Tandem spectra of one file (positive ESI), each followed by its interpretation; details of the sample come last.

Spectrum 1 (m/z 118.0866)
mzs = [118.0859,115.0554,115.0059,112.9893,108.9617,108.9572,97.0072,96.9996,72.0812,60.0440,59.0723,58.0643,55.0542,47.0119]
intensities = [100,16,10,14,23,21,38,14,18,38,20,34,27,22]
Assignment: Tentative composition C5H12NO2+. RT = 475 s

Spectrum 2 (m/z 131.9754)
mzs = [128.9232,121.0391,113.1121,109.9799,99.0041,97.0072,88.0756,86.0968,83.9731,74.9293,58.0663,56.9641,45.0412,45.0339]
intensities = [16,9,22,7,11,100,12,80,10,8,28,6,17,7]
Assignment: Tentative composition C3ClFN3+. Some main peaks are unassigned, so the spectrum may be mixed. RT = 465 s

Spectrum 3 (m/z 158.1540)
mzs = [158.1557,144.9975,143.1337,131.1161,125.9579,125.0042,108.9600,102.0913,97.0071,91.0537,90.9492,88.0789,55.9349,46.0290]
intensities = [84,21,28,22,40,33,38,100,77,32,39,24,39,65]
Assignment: Neutral losses: C4H8 to 102.0913. RT = 488 s

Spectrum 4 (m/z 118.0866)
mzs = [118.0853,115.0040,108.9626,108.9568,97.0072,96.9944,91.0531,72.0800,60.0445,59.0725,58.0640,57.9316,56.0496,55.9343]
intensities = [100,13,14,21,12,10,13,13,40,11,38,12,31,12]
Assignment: Tentative composition C5H12NO2+. RT = 464 s

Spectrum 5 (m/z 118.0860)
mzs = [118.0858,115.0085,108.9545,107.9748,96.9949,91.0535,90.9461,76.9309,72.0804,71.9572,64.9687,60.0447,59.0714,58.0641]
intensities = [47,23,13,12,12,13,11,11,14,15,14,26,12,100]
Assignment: Ion formula C5H12NO2+; adduct and structure open. RT = 476 s

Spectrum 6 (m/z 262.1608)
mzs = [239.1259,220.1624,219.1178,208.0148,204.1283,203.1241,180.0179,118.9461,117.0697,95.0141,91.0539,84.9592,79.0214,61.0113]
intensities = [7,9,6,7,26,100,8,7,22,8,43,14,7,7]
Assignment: Small ions: 117.0697 C9H9+, 91.0539 C7H7+. RT = 485 s

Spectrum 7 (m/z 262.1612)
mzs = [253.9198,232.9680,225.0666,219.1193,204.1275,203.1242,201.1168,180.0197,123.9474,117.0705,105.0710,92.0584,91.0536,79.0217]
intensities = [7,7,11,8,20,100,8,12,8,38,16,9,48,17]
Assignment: Small ions: 117.0705 C9H9+, 91.0536 C7H7+. RT = 491 s

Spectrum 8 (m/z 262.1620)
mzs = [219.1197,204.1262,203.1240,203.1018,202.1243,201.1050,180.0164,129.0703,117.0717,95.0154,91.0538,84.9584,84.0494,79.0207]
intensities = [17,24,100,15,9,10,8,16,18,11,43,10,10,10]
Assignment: Small ions: 129.0703 C10H9+, 91.0538 C7H7+. RT = 482 s

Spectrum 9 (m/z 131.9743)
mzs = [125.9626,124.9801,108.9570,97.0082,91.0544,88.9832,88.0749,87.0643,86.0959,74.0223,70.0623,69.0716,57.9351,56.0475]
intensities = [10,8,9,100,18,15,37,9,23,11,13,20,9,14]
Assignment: Not annotated. RT = 462 s

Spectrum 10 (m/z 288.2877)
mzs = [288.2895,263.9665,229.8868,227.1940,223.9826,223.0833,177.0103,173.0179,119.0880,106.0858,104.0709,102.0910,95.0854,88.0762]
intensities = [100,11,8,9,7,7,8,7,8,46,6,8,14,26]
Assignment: Tentative composition C17H38NO2+. This scan alone may not settle the call. RT = 487 s

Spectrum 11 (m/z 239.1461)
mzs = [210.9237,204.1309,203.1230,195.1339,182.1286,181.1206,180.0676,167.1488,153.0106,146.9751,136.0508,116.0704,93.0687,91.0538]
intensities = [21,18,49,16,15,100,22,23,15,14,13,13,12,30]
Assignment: Small ions: 116.0704 C5H10NO2+, 91.0538 C7H7+. RT = 485 s

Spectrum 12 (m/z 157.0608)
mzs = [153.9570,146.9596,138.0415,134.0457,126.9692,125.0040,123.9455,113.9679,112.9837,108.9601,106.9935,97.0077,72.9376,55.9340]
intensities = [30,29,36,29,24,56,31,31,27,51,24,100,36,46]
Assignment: Unassigned. RT = 478 s

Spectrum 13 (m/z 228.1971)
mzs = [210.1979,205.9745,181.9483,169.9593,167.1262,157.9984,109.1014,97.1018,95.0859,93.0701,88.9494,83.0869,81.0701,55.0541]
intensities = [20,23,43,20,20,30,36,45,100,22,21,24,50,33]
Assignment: Small ions: 109.1014 C8H13+, 97.1018 C7H13+, 95.0859 C7H11+, 81.0701 C6H9+, 55.0541 C4H7+. RT = 488 s

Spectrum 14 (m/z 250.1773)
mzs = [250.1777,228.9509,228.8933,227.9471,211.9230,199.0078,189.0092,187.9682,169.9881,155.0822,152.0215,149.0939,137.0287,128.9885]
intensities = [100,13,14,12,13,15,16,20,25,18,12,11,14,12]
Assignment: Ion formula C13H25NNaO2+; adduct and structure open. This ion alone may not settle the call. Some main peaks are unassigned, so the spectrum may be mixed. RT = 491 s

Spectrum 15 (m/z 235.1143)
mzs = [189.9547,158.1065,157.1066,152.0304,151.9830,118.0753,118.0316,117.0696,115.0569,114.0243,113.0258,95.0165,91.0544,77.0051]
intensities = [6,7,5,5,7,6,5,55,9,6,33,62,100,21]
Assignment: Small ions: 117.0696 C9H9+, 91.0544 C7H7+. RT = 461 s

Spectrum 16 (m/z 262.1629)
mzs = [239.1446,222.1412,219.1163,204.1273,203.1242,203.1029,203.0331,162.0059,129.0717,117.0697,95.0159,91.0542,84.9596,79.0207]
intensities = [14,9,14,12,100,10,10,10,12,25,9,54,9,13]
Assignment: Small ions: 117.0697 C9H9+, 91.0542 C7H7+. RT = 484 s

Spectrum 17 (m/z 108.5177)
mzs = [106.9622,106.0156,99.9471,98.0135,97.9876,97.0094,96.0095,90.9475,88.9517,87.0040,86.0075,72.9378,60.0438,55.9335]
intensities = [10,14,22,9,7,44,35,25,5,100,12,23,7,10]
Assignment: Not annotated. RT = 470 s

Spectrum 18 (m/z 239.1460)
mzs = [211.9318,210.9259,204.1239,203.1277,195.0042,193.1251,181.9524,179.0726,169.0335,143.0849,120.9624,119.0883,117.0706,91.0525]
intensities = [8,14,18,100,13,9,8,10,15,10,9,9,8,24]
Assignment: No annotation. RT = 492 s

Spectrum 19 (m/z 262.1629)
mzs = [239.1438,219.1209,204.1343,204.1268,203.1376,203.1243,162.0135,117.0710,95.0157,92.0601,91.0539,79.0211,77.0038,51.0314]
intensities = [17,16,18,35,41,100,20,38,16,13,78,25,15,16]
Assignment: Small ions: 91.0539 C7H7+. RT = 477 s

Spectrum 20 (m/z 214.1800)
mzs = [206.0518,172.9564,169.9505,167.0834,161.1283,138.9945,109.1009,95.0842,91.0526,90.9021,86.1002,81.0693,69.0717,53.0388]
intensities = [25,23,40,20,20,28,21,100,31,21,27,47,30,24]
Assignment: Tentative composition C12H24NO2+. Some main peaks are unassigned, so the spectrum may be mixed. RT = 473 s

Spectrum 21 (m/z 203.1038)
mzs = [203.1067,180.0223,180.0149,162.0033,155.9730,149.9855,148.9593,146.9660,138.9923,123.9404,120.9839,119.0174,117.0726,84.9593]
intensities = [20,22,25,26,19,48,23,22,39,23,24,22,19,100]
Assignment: Ion formula C11H16NaO2+; adduct and structure open. This ion alone may not settle the call. Some main peaks are unassigned, so the spectrum may be mixed. RT = 480 s

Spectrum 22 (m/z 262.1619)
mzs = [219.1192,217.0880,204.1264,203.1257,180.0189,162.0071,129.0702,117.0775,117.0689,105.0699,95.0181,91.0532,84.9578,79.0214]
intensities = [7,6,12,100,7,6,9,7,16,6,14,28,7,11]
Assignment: Small ions: 129.0702 C10H9+, 105.0699 C8H9+. RT = 493 s

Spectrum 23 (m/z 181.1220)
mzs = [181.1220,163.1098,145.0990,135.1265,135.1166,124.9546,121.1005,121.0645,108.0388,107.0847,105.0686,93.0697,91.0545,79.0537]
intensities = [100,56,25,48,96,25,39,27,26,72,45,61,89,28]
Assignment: Ion formula C11H17O2+; adduct and structure open. This scan alone may not settle the call. RT = 478 s

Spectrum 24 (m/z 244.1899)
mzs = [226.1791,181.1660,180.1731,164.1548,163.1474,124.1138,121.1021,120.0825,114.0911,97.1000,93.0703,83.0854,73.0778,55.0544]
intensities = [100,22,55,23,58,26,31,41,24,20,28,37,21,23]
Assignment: Ion C13H26NO3+, likely [M+H]+ of C13H25NO3; structure open. RT = 465 s

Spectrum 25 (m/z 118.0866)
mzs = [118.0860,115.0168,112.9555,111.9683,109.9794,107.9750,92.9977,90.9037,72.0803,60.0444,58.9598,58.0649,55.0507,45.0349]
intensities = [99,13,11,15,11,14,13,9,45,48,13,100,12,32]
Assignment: Tentative composition C5H12NO2+. Likely class: Carboxylic acids and derivatives. Confidence 0.87. RT = 487 s.
Peak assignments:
- 58.0649 = C3H8N+ (loss of C2H4O2)
- 60.0444 = C2H6NO+ (loss of C3H6O)
- 72.0803 = C4H10N+ (loss of CH2O2)
- 118.0860 = C5H12NO2+ precursor

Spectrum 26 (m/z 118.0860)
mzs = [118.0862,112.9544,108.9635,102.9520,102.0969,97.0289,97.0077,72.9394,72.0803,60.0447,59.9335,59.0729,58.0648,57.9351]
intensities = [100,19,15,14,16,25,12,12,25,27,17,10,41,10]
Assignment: Ion formula C5H12NO2+; adduct and structure open. RT = 489 s

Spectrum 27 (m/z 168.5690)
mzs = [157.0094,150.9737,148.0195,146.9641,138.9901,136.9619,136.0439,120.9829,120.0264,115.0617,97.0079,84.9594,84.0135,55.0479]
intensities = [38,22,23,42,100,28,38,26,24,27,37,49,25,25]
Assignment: No confident match or formula. RT = 486 s

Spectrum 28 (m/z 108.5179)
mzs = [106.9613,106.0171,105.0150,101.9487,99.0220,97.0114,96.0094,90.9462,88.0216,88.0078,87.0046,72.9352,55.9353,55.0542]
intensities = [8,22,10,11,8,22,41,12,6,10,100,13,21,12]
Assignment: Not annotated. RT = 482 s

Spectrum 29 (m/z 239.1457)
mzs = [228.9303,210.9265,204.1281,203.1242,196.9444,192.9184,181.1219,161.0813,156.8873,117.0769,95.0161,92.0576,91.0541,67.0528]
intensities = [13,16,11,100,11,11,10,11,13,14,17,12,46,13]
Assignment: Neutral losses: 2 H2O to 203.1242. Small ions: 91.0541 C7H7+. RT = 491 s

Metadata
Organism or sample type: Dictyotales
Mass spectrometer: UHPLC-ESI-MS qTof
Preparation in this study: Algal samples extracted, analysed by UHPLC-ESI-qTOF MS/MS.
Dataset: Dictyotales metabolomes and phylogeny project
